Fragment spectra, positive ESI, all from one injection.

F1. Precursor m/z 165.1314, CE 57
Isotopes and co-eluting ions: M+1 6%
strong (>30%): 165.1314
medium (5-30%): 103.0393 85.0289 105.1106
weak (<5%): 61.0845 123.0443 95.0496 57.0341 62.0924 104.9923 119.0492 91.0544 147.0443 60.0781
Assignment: Neutral losses: C2H4O2 to 105.1106. RT 2.6 min.

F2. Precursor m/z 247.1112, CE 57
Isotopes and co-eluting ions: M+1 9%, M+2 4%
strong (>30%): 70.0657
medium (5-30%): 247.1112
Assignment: [M+H]+ of C10H18N2O3S; probably Methionylproline, CSCCC(N)C(=O)N1CCCC1C(=O)O or a near isomer. (p = 0.72). RT 2.5 min.
Candidates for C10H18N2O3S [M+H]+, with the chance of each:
- Methionylproline, CSCCC(N)C(=O)N1CCCC1C(=O)O, p=0.72
- Prolyl-Methionine, CSCCC(NC(=O)C1CCCN1)C(=O)O, p=0.04
- something else, p=0.24
Peaks:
- 247.1112 C10H19N2O3S+ (precursor)
- 70.0657 C4H8N+

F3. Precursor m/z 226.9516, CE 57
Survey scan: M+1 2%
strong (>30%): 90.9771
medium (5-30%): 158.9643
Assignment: Reads as inorganic or metal-containing ion. (p = 0.65). RT 2.5 min.

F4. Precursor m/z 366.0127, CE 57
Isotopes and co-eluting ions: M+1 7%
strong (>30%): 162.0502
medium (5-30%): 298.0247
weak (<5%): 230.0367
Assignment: Formula candidates: C15H13ClN3O2S2+ 0.13. RT 2.5 min.

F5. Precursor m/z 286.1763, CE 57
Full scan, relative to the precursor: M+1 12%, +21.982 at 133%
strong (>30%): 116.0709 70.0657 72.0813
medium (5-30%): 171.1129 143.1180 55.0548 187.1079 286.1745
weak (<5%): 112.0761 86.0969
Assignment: [M+H]+ of C13H23N3O4; a weak lead is Ala-Val-Pro, CC(N)C(=O)NC(C(=O)N1CCCC1C(=O)O)C(C)C or something close to it. Likely class: Carboxylic acids and derivatives. (p = 0.51). RT 2.6 min.
Candidates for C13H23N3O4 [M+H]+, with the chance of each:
- Ala-Val-Pro, CC(N)C(=O)NC(C(=O)N1CCCC1C(=O)O)C(C)C, p=0.51
- Val-Ala-Pro, CC(NC(=O)C(N)C(C)C)C(=O)N1CCCC1C(=O)O, p=0.04
- CC(C)CC(N)C(=O)NCC(=O)N1CCCC1C(=O)O, p=0.04
- something else, p=0.41
Peaks:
- 286.1745 C13H24N3O4+ (precursor)
- 187.1079 C8H15N2O3+ (C5H9NO lost)
- 171.1129 C8H15N2O2+
- 143.1180 C7H15N2O+
- 116.0709 C5H10NO2+
- 72.0813 C4H10N+
- 70.0657 C4H8N+
- 55.0548 C4H7+

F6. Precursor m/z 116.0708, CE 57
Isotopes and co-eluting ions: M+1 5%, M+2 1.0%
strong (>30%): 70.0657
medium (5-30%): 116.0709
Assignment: Composition C5H10NO2+; not identified further. Likely class: Carboxylic acids and derivatives. This scan alone may not settle the call. (p = 0.98). RT 2.6 min.
Candidates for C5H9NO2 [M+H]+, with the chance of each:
- Proline, O=C(O)C1CCCN1, p=0.29
- something else, p=0.71
Peaks:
- 116.0709 C5H10NO2+ (precursor)
- 70.0657 C4H8N+ (CH2O2 lost)

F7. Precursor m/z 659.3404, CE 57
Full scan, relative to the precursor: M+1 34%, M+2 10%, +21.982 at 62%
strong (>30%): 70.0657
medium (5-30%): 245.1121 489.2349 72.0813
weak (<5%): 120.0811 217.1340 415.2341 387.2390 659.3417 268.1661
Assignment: [M+H]+ of C32H46N6O9; probably CC(NC(=O)C(N)C(C)C)C(=O)N1CCCC1C(=O)NC(Cc1ccccc1)C(=O)N1CCCC1C(=O)NC(CCC(=O)O)C(=O)O or a near isomer. Likely class: Carboxylic acids and derivatives. (p = 0.73). RT 2.5 min.
Candidates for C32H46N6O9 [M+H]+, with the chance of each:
- CC(NC(=O)C(N)C(C)C)C(=O)N1CCCC1C(=O)NC(Cc1ccccc1)C(=O)N1CCCC1C(=O)NC(CCC(=O)O)C(=O)O, p=0.73
- something else, p=0.27
Peaks:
- 659.3417 C32H47N6O9+ (precursor)
- 489.2349 C24H33N4O7+
- 245.1121 C8H15N5O4+•
- 217.1340 C13H17N2O+
- 120.0811 C8H10N+
- 72.0813 C4H10N+
- 70.0657 C4H8N+

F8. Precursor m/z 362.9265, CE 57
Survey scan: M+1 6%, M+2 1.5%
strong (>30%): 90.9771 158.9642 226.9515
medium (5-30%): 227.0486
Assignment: Reads as inorganic or metal-containing ion. (p = 0.80). RT 2.5 min.

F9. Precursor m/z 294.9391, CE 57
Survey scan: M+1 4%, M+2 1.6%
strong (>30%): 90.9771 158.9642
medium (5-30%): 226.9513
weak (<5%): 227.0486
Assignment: Reads as inorganic or metal-containing ion. (p = 0.80). RT 2.5 min.

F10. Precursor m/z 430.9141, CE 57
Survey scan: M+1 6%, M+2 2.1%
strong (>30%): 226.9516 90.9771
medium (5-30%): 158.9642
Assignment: Reads as inorganic or metal-containing ion. (p = 0.80). RT 2.5 min.

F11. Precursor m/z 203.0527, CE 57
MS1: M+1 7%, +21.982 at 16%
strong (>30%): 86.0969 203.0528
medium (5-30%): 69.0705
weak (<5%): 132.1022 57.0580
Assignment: No confident match or formula. RT 2.6 min.

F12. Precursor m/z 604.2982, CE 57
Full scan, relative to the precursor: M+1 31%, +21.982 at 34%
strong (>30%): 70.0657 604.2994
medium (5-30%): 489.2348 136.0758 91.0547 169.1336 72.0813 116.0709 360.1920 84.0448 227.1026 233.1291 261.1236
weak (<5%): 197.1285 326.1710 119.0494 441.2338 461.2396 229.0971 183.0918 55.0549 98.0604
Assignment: [M+H]+ of C29H41N5O9; probably beta-casochemotide-1, CC(C)C(NC(=O)C1CCCN1C(=O)C(N)Cc1ccc(O)cc1)C(=O)NC(CCC(=O)O)C(=O)N1CCCC1C(=O)O or a near isomer. Likely class: Polypeptides. (p = 0.74). RT 2.6 min.
Candidates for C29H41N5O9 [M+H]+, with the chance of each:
- beta-casochemotide-1, CC(C)C(NC(=O)C1CCCN1C(=O)C(N)Cc1ccc(O)cc1)C(=O)NC(CCC(=O)O)C(=O)N1CCCC1C(=O)O, p=0.74
- something else, p=0.26
Peaks:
- 604.2994 C29H42N5O9+ (precursor)
- 489.2348 C24H33N4O7+
- 360.1920 C19H26N3O4+
- 261.1236 C14H17N2O3+
- 233.1291 C13H17N2O2+
- 227.1026 C10H15N2O4+
- 169.1336 C9H17N2O+
- 136.0758 C8H10NO+
- 116.0709 C5H10NO2+
- 91.0547 C7H7+
- 84.0448 C4H6NO+
- 72.0813 C4H10N+
- 70.0657 C4H8N+

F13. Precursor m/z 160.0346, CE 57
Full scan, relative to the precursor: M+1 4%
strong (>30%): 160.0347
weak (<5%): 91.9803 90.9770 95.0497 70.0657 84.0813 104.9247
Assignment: Reads as inorganic or metal-containing ion. This scan alone may not settle the call. (p = 0.78). RT 2.5 min.

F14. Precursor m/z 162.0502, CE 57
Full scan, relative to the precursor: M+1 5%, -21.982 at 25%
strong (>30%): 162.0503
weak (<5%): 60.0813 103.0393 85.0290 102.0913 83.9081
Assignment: No confident match or formula. RT 2.5 min.

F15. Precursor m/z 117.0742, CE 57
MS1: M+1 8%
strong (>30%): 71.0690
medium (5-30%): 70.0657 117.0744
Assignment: Composition C5H10NO2+; not identified further. What was isolated is the M+1 isotope of that ion. RT 2.6 min.

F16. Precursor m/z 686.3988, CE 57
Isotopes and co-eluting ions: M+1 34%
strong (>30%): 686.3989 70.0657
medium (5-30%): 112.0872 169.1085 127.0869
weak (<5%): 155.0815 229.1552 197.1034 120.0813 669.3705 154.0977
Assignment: [M+H]+ of C33H51N9O7; a weak lead is CCC(C)C(NC(=O)C1CCCN1C(=O)C(Cc1ccccc1)NC(=O)C1CCCN1C(=O)CNC(=O)C(N)CCCNC(=N)N)C(=O)O or something close to it. Likely class: Polypeptides. (p = 0.59). RT 2.5 min.
Candidates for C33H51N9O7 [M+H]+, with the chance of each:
- CCC(C)C(NC(=O)C1CCCN1C(=O)C(Cc1ccccc1)NC(=O)C1CCCN1C(=O)CNC(=O)C(N)CCCNC(=N)N)C(=O)O, p=0.59
- something else, p=0.41
Peaks:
- 686.3989 C33H52N9O7+ (precursor)
- 169.1085 C7H13N4O+
- 155.0815 C7H11N2O2+
- 127.0869 C6H11N2O+
- 112.0872 C5H10N3+
- 70.0657 C4H8N+

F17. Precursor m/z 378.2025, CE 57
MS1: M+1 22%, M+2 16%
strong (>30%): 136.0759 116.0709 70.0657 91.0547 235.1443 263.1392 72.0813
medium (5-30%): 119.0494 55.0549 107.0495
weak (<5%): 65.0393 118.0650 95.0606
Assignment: [M+H]+ of C19H27N3O5; a weak lead is Tyr-Val-Pro, CC(C)C(NC(=O)C(N)Cc1ccc(O)cc1)C(=O)N1CCCC1C(=O)O or something close to it. (p = 0.52). RT 2.5 min.
Candidates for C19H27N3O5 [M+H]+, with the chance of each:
- Val-Tyr-Pro, CC(C)C(N)C(=O)NC(Cc1ccc(O)cc1)C(=O)N1CCCC1C(=O)O, p=0.27
- Tyr-Val-Pro, CC(C)C(NC(=O)C(N)Cc1ccc(O)cc1)C(=O)N1CCCC1C(=O)O, p=0.20
- something else, p=0.53
Peaks:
- 263.1392 C14H19N2O3+
- 235.1443 C13H19N2O2+
- 136.0759 C8H10NO+
- 119.0494 C8H7O+
- 116.0709 C5H10NO2+
- 107.0495 C7H7O+
- 91.0547 C7H7+
- 72.0813 C4H10N+
- 70.0657 C4H8N+
- 55.0549 C4H7+

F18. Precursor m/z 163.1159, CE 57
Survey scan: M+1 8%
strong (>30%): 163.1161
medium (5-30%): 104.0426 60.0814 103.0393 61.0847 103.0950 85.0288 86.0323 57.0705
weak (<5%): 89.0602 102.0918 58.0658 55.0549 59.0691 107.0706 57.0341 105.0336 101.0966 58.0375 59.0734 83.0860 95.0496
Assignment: Composition C7H16NO3+; not identified further. Likely class: Organonitrogen compounds. What was isolated is the M+1 isotope of that ion. (p = 0.98). RT 2.6 min.

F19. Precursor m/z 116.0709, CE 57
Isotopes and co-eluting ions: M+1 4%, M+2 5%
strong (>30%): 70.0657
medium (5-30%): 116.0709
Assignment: Ion C5H10NO2+, likely [M+H]+ of C5H9NO2; structure open. Likely class: Carboxylic acids and derivatives. This scan alone may not settle the call. (p = 0.73). RT 2.5 min.
Candidates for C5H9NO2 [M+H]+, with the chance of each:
- Proline, O=C(O)C1CCCN1, p=0.37
- something else, p=0.63
Peaks:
- 116.0709 C5H10NO2+ (precursor)
- 70.0657 C4H8N+ (CH2O2 lost)

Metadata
Acquired on: Thermo Q Exactive HF hybrid Orbitrap
Dose: 20 µM
Medium: Brain Heart Infusion
Treatment: Aripiprazole
Material: bacterial growth medium
Run type: medium control
This injection: chromatography: HILIC; ACQUITY UPLC BEH Amide (150 x 2.1mm,1.7um)
Title: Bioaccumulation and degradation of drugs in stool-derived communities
